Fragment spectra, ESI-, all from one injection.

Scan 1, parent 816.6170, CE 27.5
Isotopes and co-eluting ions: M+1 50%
strong (>30%): 279.2332 [C18H31O2-]
medium (5-30%): 91.9778 212.0426 255.2325 [C16H31O2-] 281.2494 [C18H33O2-] 627.8013 756.5876 [C43H83NO7P- (loss of C2H4O2)]
Which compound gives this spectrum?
C45H87NO9P-; most likely C44H86NO7P as [M+HCOO]-. No structure assigned. Class: Glycerophospholipids. This scan alone may not settle the call. Confidence 0.86. RT 758 s.

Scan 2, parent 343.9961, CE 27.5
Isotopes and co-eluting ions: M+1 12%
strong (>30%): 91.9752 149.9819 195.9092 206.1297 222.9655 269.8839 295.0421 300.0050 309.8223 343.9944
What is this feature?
Reads as inorganic or metal-containing ion. Confidence 0.65. RT 809 s.

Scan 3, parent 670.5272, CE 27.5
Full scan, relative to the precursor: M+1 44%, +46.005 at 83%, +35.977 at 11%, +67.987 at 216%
strong (>30%): 55.0616 59.0138 [C2H3O2-] 89.0252 [C3H5O3-] 91.9735 101.0257 [C4H5O3-] 200.9529 241.1131 508.4751 [C32H62NO3-] 632.6576 642.4004
What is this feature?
Best ion formula, uncertain: C38H72NO8-. Class: Sphingolipids. Confidence 0.80. RT 443 s.

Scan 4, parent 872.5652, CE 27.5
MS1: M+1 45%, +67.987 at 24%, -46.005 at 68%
strong (>30%): 112.9872 [C4HO4-]
weak (<5%): 62.0834 91.9720 91.9775 134.9944 281.2491 446.9814 470.3494 486.6938 706.5143
Best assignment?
Best ion formula, uncertain: C47H84ClNO9P-. This ion alone may not settle the call. Confidence 0.62. RT 627 s.

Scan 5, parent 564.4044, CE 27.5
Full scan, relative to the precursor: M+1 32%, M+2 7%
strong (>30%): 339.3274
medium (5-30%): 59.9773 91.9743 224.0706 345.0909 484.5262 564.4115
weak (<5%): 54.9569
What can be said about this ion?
Candidate ion formulas, none certain: C29H59NO7P- (73% of fragment height). RT 363 s.

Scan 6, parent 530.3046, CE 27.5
strong (>30%): 305.2489
medium (5-30%): 224.0700 255.2335 [C16H31O2-]
weak (<5%): 59.0137 78.9594 152.9969 168.0444 242.0802 261.2584 480.3128
Which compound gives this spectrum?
Likely the lipid LPC 16:0 (C24H50NO7P, [M+Cl]-). Confidence 0.82. RT 190 s.

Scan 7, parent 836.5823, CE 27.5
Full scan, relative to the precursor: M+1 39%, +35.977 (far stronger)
strong (>30%): 91.9762 329.2492 [C22H33O2-]
medium (5-30%): 106.9440 148.8608 285.2587 [C21H33-] 286.2896 730.5230 789.9175
What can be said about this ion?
C47H83NO9P-; most likely C46H82NO7P as [M+HCOO]-. No structure assigned. Class: Glycerophospholipids. This scan alone may not settle the call. Confidence 0.75. RT 631 s.

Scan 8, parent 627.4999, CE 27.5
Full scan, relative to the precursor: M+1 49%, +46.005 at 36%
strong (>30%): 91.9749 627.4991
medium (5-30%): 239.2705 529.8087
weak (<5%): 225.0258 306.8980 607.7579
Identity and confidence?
Reads as inorganic or metal-containing ion. Confidence 0.65. RT 530 s.

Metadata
Mass spectrometer: Thermo Q Exactive Orbitrap
Run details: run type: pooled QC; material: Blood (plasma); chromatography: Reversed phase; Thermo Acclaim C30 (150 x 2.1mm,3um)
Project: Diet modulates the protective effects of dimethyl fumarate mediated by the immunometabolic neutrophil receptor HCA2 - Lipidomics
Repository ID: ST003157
